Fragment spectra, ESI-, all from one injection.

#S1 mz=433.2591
433.2607  100 [C25H37O6- precursor] | 397.1294  3 | 389.2701  6 [C24H37O4- (CO2 lost)] | 194.0586  50 [C10H10O4-•] | 150.0687  11 [C9H10O2-•]
Which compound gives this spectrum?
Ion formula probably C25H37O6-. (p = 0.65).
Structure candidates for C25H38O6 [M-H]-, most likely first: CC(=CCC1(C)C(=O)C(C)=C(O)C(C(=O)O)=C1C)CCC=C(C)CCC(O)C(C)(C)O (in silico), p=0.14; other, p=0.86

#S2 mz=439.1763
427.1375  31 | 411.1819  100 [C24H27O6- (CO lost)] | 409.1273  25 | 377.1350  15 | 351.1985  14 | 339.1604  34 [C21H23O4-] | 295.1706  22 [C20H23O2-] | 195.0665  37 [C10H11O4-] | 157.0119  18 | 139.0014  41
What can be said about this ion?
C25H27O7-; most likely C25H28O7 as [M-H]-. No structure assigned. (p = 0.75).
Structure candidates for C25H28O7 [M-H]-, most likely first: Brasilianoid G, C=C1C2(C=CC(=O)OC2(C)C)CCC2(C)C1(C=O)OC13C(=O)C(C)=C(C)C12C(=O)OC3C, p=0.13; Dhilirolide L, C=C1C2(C)CC3(C(C)=O)C4=C(C5CC3(C)C13C(=O)OC(C)C3(O5)C2=O)C(C)(C)OC(=O)C4, p=0.03; other, p=0.84

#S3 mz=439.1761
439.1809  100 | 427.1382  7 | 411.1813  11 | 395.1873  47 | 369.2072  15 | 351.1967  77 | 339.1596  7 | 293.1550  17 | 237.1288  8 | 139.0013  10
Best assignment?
Losses from the precursor: CO to 411.1813, CO2 to 395.1873. Ranked ion formulas (unconfirmed): C25H27O7- (score 0.84, explains 66%). Top candidate: [M-H]- of C25H28O7. If C25H27O7-: peaks explained: 411.1813 C24H27O6-, 395.1873 C24H27O5-, 351.1967 C23H27O3-, 339.1596 C21H23O4-, 293.1550 C20H21O2-, 237.1288 C17H17O-. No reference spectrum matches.

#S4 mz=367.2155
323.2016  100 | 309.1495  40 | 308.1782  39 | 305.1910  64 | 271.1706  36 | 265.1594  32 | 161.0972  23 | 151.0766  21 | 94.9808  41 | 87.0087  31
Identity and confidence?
Fragments with one fitting formula: 151.0766 C9H11O2-, 87.0087 C3H3O3-. Formula: undetermined. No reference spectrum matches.

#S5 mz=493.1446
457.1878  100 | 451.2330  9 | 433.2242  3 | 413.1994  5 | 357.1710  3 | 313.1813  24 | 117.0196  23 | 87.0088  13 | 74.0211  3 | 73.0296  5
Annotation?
Fragments with one fitting formula: 117.0196 C4H5O4-, 87.0088 C3H3O3-. Formula: undetermined. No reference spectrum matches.

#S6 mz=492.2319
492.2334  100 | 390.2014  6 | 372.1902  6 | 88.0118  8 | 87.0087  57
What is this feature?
C26H35O9-; most likely C26H36O9 as [M-H]-. No structure assigned. What was isolated is the M+1 isotope of that ion. (p = 0.83).

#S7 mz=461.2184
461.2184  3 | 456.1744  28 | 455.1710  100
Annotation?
Ion formula probably C25H33O8-. This scan alone may not settle the call. Much of the strong signal is not assigned to this ion.

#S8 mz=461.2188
461.2184  100 [C25H33O8- precursor] | 401.1968  19 [C23H29O6- (C2H4O2 lost)] | 343.1557  4 [C20H23O5-] | 87.0087  23 [C3H3O3-] | 59.0136  5 [C2H3O2-]
What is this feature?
Ion formula probably C25H33O8-. (p = 0.85).

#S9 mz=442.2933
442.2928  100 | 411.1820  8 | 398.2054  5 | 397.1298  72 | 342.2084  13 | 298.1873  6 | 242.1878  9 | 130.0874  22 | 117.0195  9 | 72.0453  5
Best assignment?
Fragments with one fitting formula: 130.0874 C6H12NO2-, 117.0195 C4H5O4-, 72.0453 C3H6NO-. Formula: undetermined. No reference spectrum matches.

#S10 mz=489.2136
489.2151  100 [C26H33O9- precursor] | 461.2188  23 [C25H33O8- (CO lost)] | 443.2080  67 [C25H31O7- (CH2O2 lost)] | 377.2337  96 | 195.0659  17 [C10H11O4-]
What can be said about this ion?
Ion formula probably C26H33O9-. (p = 0.60).

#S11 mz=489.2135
489.2158  23 [C26H33O9- precursor] | 461.2181  39 [C25H33O8- (CO lost)] | 443.2077  100 [C25H31O7- (CH2O2 lost)] | 415.2139  10 [C24H31O6- (C2H2O3 lost)] | 373.2024  24 [C22H29O5-] | 371.1873  44 [C22H27O5-] | 311.2014  7 [C21H27O2-] | 309.1860  16 [C21H25O2-]
Best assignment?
Ion formula C26H33O9-; adduct and structure open. This scan alone may not settle the call. (p = 0.92).

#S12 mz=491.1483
491.1480  100 [C25H28ClO8- precursor] | 348.2634  5 | 87.0087  9 [C3H3O3-] | 59.0136  6 [C2H3O2-]
What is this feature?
Ion formula C25H28ClO8-; adduct and structure open. This scan alone may not settle the call. (p = 0.96).

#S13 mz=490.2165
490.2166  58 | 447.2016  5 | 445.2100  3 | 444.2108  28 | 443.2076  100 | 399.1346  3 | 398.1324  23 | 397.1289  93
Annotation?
Ion formula C26H33O9-; adduct and structure open. What was isolated is the M+1 isotope of that ion.

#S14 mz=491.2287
491.2225  100 | 445.2169  9 | 87.0086  11 [C3H3O3-]
Which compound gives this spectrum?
Ion formula probably C26H35O9-. (p = 0.83).

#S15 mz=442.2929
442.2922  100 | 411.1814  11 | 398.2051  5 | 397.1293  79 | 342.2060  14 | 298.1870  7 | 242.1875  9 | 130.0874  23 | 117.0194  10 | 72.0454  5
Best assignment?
Fragments with one fitting formula: 130.0874 C6H12NO2-, 117.0194 C4H5O4-, 72.0454 C3H6NO-. Formula: undetermined. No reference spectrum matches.

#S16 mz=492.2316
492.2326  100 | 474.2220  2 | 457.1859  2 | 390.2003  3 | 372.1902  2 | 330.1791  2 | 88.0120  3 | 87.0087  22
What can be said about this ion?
C26H35O9-; most likely C26H36O9 as [M-H]-. No structure assigned. What was isolated is the M+1 isotope of that ion. (p = 0.83).

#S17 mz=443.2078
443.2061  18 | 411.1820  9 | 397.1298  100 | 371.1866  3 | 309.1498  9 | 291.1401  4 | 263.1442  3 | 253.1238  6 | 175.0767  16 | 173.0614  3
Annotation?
Ion formula probably C25H31O7-. Much of the strong signal is not assigned to this ion.

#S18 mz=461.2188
461.2186  100 [C25H33O8- precursor] | 443.2066  1 [C25H31O7- (H2O lost)] | 401.1971  9 [C23H29O6- (C2H4O2 lost)] | 373.2023  2 [C22H29O5- (C3H4O3 lost)] | 343.1544  2 [C20H23O5-] | 315.1602  2 [C19H23O4-] | 87.0088  8 [C3H3O3-]
Identity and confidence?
Ion formula probably C25H33O8-. (p = 0.85).

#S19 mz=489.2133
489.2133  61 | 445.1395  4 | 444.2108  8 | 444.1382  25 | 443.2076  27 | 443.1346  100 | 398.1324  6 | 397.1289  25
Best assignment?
Ion formula C26H33O9-; adduct and structure open. This scan alone may not settle the call. Much of the strong signal is not assigned to this ion.

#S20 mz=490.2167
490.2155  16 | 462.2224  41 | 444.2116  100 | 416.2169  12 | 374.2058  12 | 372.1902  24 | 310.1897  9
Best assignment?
Ion formula C26H33O9-; adduct and structure open. What was isolated is the M+1 isotope of that ion.

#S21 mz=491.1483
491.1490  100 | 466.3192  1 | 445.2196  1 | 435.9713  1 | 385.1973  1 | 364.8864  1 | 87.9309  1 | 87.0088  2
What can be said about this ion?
Ion formula C25H28ClO8-; adduct and structure open. This scan alone may not settle the call.

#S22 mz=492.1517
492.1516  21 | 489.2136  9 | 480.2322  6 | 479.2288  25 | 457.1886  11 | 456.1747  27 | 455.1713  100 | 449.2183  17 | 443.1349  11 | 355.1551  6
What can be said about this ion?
Ion formula probably C25H28ClO8-. What was isolated is the M+1 isotope of that ion. (p = 0.90).

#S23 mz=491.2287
491.2287  100 [C26H35O9- precursor] | 440.1786  12 | 439.1761  39 [C25H27O7- (CH8O2 lost)] | 413.1862  2 | 412.1845  19 | 411.1810  72 [C24H27O6- (C2H8O3 lost)]
What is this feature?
Ion formula probably C26H35O9-. (p = 0.75).

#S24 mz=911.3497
911.3502  2 [C50H55O16- precursor] | 503.1820  6 | 502.1798  30 | 501.1769  100 [C26H29O10-] | 456.1747  4 | 455.1713  14 [C25H27O8-]
Annotation?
[2M-H]- of C25H28O8; a weak lead is Dehydroaustinol, C=C1C2(C=CC(=O)OC2(C)C)CCC2(C)C13OC14C(=O)OC(C)(C(=C)C12C(=O)OC4C)C3O or something close to it. Another ion of the same compound would help confirm this. (p = 0.69).

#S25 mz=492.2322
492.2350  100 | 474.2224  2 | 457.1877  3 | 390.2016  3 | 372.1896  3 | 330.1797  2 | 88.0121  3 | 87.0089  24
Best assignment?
C26H35O9-; most likely C26H36O9 as [M-H]-. No structure assigned. What was isolated is the M+1 isotope of that ion. (p = 0.83).

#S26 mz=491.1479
491.1507  100 [C25H28ClO8- precursor] | 473.2178  3 | 431.2072  3 | 403.2107  3 | 389.1974  7 | 371.1855  5 [C22H27O5-] | 343.1904  3 | 329.1755  5 [C20H25O4-] | 301.1814  3 [C19H25O3-] | 87.0088  51 [C3H3O3-]
What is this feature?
Ion formula C25H28ClO8-; adduct and structure open. This scan alone may not settle the call. (p = 0.96).

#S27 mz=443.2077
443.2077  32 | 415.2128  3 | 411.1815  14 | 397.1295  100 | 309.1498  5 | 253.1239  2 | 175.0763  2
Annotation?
Ion formula probably C25H31O7-. Much of the strong signal is not assigned to this ion.

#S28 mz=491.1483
491.1480  100 [C25H28ClO8- precursor] | 473.2178  2 | 403.2129  3 | 389.1977  7 | 371.1858  6 [C22H27O5-] | 343.1910  3 [C21H27O4-] | 329.1761  4 [C20H25O4-] | 327.1965  3 [C21H27O3-] | 301.1816  3 [C19H25O3-] | 87.0088  46 [C3H3O3-]
Best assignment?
Ion formula C25H28ClO8-; adduct and structure open. This scan alone may not settle the call. (p = 0.96).

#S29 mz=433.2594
433.2608  100 [C25H37O6- precursor] | 397.1304  1 | 389.2704  8 [C24H37O4- (CO2 lost)] | 194.0588  61 [C10H10O4-•] | 152.9961  2 | 150.0689  17 [C9H10O2-•]
Best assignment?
Ion formula probably C25H37O6-. Class: Prenol lipids. (p = 0.68).

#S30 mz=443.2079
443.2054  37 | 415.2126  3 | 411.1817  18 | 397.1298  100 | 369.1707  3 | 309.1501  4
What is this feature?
Ion formula probably C25H31O7-. Much of the strong signal is not assigned to this ion.
